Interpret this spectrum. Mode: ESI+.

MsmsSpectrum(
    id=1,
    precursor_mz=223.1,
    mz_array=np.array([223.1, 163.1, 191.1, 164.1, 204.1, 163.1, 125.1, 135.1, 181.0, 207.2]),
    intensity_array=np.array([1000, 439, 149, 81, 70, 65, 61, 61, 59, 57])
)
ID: Best ion formula, uncertain: C12H15O4+. Elutes at 2.8 min.

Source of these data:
Source: Cyanobacteria
Acquired on: maXis
Preparation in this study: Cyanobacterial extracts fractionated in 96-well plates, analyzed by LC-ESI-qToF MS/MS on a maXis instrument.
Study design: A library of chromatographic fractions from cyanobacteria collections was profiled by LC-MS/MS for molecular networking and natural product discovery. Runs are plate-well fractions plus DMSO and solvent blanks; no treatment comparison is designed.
Method: LC-ESI-qToF MS/MS, maXis
Project: Cyanobacteria
Accession: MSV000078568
